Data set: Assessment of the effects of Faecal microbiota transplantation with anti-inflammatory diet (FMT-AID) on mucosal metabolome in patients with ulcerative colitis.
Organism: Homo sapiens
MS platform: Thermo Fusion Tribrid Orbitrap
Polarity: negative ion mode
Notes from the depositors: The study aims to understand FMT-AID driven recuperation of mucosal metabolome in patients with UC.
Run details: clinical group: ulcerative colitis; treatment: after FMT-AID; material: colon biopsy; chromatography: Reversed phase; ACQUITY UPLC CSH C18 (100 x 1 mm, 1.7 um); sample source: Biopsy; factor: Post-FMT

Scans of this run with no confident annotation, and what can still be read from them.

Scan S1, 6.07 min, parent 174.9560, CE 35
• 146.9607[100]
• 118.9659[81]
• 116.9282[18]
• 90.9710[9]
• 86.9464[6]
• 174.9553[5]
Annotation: Probably not a sample metabolite as such: calcium adduct ion, CaC3H3O6-.

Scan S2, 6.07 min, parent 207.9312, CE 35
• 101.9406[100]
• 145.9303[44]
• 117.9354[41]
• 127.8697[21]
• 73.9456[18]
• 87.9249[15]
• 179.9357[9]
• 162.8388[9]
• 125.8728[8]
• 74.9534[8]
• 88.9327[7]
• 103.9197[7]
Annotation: Reads as inorganic or metal-containing ion.

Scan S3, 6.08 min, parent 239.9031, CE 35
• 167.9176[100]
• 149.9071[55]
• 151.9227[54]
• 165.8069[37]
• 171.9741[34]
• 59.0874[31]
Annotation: Probably not a sample metabolite as such: iron adduct ion, FeC3H4O7S-.

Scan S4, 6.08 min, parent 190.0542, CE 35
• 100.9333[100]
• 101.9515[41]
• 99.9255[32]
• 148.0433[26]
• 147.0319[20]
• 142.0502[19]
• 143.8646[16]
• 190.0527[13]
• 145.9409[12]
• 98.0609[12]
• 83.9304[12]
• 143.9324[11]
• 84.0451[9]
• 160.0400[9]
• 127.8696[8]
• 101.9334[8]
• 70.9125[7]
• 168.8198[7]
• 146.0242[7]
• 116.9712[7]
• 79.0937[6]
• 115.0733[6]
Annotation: Probably not a sample metabolite as such: iron adduct ion, FeC6H16NO2-.

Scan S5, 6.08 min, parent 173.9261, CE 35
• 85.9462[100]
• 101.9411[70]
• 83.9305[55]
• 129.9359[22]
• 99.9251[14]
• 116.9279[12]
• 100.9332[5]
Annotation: Reads as inorganic or metal-containing ion.

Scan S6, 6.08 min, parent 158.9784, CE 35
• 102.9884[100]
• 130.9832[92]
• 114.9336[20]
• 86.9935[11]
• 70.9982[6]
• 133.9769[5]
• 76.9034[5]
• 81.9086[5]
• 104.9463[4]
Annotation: Probably not a sample metabolite as such: magnesium adduct ion, MgC3H3O6-.

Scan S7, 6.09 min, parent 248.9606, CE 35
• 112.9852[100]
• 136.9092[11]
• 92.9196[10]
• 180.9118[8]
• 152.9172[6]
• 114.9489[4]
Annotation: Reads as inorganic or metal-containing ion. This scan alone may not settle the call.

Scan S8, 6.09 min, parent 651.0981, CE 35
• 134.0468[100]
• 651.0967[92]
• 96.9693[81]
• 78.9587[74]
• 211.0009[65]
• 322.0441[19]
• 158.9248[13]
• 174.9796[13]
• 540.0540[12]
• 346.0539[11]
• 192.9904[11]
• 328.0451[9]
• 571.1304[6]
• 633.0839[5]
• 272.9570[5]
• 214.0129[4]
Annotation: Likely formula C19H26N8O14P2 ([M-H]-, ion C19H25N8O14P2-). Likely class: Pyrimidine nucleotides.
Ranked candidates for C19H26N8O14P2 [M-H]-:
17% Nc1ccn(C2OC(COP(=O)(O)OC3C(CO)OC(n4cnc5c(N)ncnc54)C3O)C(OP(=O)(O)O)C2O)c(=O)n1
6% Nc1ccn(C2OC(COP(=O)(O)OC3C(COP(=O)(O)O)OC(n4cnc5c(N)ncnc54)C3O)C(O)C2O)c(=O)n1
5% Nc1ccn(C2OC(CO)C(OP(=O)(O)OCC3OC(n4cnc5c(N)ncnc54)C(O)C3OP(=O)(O)O)C2O)c(=O)n1 (in silico)
4% Nc1ccn(C2OC(COP(=O)(O)OC3C(CO)OC(n4cnc5c(N)ncnc54)C3OP(=O)(O)O)C(O)C2O)c(=O)n1
68% not listed
Peak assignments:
651.0967 C19H25N8O14P2- precursor
633.0839 C19H23N8O13P2- loss of H2O
571.1304 C19H24N8O11P- loss of HPO3
174.9796 C5H4O5P-
134.0468 C5H4N5-
96.9693 H2O4P-
78.9587 O3P-
